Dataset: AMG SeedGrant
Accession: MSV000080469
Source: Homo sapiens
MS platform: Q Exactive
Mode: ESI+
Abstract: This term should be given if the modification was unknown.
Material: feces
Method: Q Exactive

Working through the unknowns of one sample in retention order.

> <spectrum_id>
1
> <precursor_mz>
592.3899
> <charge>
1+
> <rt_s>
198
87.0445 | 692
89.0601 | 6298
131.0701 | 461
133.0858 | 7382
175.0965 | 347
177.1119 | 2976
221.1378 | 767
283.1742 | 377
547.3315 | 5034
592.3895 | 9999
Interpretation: Small ions: 133.0858 C6H13O3+, 131.0701 C6H11O3+, 89.0601 C4H9O2+, 87.0445 C4H7O2+.

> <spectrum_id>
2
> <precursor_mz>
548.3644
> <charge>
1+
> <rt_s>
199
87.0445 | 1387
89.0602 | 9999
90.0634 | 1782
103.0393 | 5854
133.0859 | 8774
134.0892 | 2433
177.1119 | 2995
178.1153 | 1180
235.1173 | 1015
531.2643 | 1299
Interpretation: Small ions: 133.0859 C6H13O3+, 103.0393 C4H7O3+, 89.0602 C4H9O2+, 87.0445 C4H7O2+.

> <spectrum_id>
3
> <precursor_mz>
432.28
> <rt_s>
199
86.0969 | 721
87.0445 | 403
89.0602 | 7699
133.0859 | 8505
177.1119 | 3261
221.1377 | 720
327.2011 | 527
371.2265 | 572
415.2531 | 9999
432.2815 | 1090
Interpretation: Small ions: 133.0859 C6H13O3+, 89.0602 C4H9O2+, 86.0969 C5H12N+.

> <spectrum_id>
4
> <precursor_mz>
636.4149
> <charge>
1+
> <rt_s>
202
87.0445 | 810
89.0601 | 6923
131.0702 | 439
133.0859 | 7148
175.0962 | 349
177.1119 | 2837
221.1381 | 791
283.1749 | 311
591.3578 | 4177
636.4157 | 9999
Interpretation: Small ions: 133.0859 C6H13O3+, 131.0702 C6H11O3+, 89.0601 C4H9O2+, 87.0445 C4H7O2+.

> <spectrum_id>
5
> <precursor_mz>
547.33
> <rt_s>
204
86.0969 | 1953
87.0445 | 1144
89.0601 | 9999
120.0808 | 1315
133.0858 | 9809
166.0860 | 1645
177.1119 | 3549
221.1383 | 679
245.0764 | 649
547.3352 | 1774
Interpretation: Small ions: 133.0858 C6H13O3+, 120.0808 C8H10N+, 89.0601 C4H9O2+, 87.0445 C4H7O2+, 86.0969 C5H12N+.

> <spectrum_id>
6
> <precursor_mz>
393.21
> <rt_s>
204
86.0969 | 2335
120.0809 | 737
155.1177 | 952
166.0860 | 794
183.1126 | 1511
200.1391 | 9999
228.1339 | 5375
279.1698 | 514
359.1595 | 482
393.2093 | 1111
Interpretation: Small ions: 155.1177 C8H15N2O+, 120.0809 C8H10N+, 86.0969 C5H12N+.

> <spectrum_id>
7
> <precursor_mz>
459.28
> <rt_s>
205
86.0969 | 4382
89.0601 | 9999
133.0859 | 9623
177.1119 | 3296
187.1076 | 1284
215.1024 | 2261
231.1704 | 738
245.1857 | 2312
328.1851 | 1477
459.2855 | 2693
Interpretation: Small ions: 133.0859 C6H13O3+, 89.0601 C4H9O2+, 86.0969 C5H12N+.

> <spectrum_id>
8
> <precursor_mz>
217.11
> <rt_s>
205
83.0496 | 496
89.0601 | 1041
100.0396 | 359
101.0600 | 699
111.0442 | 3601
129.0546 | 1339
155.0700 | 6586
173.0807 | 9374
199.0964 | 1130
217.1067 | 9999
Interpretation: Small ions: 83.0496 C5H7O+.

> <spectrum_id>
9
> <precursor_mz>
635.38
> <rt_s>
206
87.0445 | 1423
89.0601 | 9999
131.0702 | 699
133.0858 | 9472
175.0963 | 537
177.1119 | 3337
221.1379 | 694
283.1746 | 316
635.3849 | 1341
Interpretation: Small ions: 133.0858 C6H13O3+, 131.0702 C6H11O3+, 89.0601 C4H9O2+, 87.0445 C4H7O2+.

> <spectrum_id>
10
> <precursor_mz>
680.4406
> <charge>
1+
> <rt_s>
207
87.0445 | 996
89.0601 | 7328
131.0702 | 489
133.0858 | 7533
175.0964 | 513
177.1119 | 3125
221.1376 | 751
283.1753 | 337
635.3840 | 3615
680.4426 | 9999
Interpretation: Small ions: 133.0858 C6H13O3+, 131.0702 C6H11O3+, 89.0601 C4H9O2+, 87.0445 C4H7O2+.

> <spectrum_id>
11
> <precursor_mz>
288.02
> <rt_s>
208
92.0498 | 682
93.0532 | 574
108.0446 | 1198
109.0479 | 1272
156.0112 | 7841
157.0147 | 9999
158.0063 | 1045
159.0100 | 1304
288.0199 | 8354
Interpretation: Unknown.

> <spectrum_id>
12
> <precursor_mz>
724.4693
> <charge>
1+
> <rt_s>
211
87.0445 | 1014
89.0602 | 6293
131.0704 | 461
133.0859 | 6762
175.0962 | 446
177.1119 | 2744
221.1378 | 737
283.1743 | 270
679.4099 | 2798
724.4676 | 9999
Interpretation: Small ions: 133.0859 C6H13O3+, 131.0704 C6H11O3+, 89.0602 C4H9O2+, 87.0445 C4H7O2+.

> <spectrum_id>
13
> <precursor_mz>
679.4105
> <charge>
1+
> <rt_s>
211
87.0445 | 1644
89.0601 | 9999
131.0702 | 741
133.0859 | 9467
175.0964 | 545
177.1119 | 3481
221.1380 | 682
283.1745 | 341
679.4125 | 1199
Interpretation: Small ions: 133.0859 C6H13O3+, 131.0702 C6H11O3+, 89.0601 C4H9O2+, 87.0445 C4H7O2+. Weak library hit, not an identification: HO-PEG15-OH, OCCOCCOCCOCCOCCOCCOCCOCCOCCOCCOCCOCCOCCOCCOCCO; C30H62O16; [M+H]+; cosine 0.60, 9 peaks.

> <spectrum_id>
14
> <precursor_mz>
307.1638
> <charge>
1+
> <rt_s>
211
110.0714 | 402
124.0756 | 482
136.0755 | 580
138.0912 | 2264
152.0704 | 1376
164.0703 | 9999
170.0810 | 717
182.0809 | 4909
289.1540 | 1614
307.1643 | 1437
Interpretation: Small ions: 152.0704 C8H10NO2+, 138.0912 C8H12NO+, 136.0755 C8H10NO+.

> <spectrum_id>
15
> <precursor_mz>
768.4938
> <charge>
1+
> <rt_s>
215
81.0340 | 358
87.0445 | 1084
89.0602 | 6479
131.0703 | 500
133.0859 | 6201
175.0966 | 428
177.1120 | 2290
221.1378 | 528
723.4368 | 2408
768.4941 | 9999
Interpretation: Small ions: 133.0859 C6H13O3+, 131.0703 C6H11O3+, 89.0602 C4H9O2+, 87.0445 C4H7O2+, 81.0340 C5H5O+.

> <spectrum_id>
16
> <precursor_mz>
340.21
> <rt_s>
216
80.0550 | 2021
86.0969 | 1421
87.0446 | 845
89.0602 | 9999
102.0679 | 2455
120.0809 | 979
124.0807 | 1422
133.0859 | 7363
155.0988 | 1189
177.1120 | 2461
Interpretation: Small ions: 133.0859 C6H13O3+, 120.0809 C8H10N+, 89.0602 C4H9O2+, 87.0446 C4H7O2+, 86.0969 C5H12N+.

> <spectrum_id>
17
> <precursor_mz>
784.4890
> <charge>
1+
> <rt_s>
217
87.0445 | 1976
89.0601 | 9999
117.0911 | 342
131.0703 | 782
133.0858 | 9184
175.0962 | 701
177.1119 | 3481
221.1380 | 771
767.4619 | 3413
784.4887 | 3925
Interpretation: Small ions: 133.0858 C6H13O3+, 131.0703 C6H11O3+, 89.0601 C4H9O2+, 87.0445 C4H7O2+. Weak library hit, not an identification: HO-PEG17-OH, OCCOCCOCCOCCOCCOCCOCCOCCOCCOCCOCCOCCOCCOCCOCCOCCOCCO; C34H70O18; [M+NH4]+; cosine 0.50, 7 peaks.

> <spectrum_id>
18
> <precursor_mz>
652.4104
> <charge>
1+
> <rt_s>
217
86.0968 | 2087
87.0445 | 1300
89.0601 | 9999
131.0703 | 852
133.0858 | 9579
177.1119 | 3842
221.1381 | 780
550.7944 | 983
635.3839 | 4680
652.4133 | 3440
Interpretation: Small ions: 133.0858 C6H13O3+, 131.0703 C6H11O3+, 89.0601 C4H9O2+, 87.0445 C4H7O2+, 86.0968 C5H12N+.

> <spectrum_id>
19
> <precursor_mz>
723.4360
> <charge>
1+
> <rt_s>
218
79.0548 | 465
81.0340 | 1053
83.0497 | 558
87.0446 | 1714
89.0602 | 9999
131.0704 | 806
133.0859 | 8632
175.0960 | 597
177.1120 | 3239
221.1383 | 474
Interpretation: Small ions: 133.0859 C6H13O3+, 131.0704 C6H11O3+, 89.0602 C4H9O2+, 87.0446 C4H7O2+, 83.0497 C5H7O+, 81.0340 C5H5O+.

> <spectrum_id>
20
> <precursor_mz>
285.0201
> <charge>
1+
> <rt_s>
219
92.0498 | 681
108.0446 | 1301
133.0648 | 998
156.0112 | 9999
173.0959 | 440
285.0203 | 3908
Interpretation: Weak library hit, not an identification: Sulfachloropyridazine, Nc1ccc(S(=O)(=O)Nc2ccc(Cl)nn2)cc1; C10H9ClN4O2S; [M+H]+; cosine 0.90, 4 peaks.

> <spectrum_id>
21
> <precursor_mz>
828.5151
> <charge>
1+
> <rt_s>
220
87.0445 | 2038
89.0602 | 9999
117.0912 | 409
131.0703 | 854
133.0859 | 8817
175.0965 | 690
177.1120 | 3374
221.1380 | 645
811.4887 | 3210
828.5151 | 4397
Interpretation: Small ions: 133.0859 C6H13O3+, 131.0703 C6H11O3+, 89.0602 C4H9O2+, 87.0445 C4H7O2+.

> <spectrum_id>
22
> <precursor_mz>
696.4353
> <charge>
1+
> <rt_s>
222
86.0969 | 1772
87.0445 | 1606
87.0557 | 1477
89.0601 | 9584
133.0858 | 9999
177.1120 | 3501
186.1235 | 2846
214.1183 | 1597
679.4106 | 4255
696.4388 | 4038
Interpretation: Small ions: 133.0858 C6H13O3+, 89.0601 C4H9O2+, 87.0557 C3H7N2O+, 87.0445 C4H7O2+, 86.0969 C5H12N+.

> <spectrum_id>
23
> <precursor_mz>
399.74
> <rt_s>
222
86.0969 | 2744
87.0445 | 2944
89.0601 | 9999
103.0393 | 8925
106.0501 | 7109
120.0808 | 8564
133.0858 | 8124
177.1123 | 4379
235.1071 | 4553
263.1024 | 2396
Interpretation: Small ions: 133.0858 C6H13O3+, 120.0808 C8H10N+, 106.0501 C3H8NO3+, 103.0393 C4H7O3+, 89.0601 C4H9O2+, 87.0445 C4H7O2+, 86.0969 C5H12N+.

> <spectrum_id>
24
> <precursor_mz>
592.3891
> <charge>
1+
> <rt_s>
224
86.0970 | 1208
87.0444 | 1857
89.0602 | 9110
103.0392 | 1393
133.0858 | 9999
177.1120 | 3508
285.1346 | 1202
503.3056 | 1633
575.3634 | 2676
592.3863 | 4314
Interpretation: Small ions: 133.0858 C6H13O3+, 103.0392 C4H7O3+, 89.0602 C4H9O2+, 87.0444 C4H7O2+, 86.0970 C5H12N+.

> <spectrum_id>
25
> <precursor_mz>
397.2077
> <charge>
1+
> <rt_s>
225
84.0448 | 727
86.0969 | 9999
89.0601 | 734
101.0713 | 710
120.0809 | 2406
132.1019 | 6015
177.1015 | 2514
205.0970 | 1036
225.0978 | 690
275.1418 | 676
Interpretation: Small ions: 132.1019 C6H14NO2+, 120.0809 C8H10N+, 101.0713 C4H9N2O+, 89.0601 C4H9O2+, 86.0969 C5H12N+, 84.0448 C4H6NO+.

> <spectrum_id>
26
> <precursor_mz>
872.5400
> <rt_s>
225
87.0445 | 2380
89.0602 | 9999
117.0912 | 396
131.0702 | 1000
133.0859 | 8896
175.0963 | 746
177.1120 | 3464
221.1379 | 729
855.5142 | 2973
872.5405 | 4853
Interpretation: Small ions: 133.0859 C6H13O3+, 131.0702 C6H11O3+, 89.0602 C4H9O2+, 87.0445 C4H7O2+.

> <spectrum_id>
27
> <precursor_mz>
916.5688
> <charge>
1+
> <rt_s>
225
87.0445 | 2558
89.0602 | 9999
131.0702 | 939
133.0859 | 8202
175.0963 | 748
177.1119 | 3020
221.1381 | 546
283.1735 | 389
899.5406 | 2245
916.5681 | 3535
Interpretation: Small ions: 133.0859 C6H13O3+, 131.0702 C6H11O3+, 89.0602 C4H9O2+, 87.0445 C4H7O2+.

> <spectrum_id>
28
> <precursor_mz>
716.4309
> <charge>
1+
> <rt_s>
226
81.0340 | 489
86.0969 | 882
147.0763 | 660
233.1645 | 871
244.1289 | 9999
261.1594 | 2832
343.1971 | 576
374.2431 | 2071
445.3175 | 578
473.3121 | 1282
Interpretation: Small ions: 147.0763 C5H11N2O3+, 86.0969 C5H12N+.

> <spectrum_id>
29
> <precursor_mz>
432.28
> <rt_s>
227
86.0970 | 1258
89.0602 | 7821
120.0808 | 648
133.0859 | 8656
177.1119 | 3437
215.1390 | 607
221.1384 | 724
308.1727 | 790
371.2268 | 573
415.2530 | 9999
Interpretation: Small ions: 133.0859 C6H13O3+, 120.0808 C8H10N+, 89.0602 C4H9O2+, 86.0970 C5H12N+.

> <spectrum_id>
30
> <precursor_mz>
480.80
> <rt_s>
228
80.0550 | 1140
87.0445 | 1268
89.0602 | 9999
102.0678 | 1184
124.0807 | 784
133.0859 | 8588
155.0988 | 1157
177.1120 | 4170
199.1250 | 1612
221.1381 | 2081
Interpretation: Small ions: 133.0859 C6H13O3+, 89.0602 C4H9O2+, 87.0445 C4H7O2+.
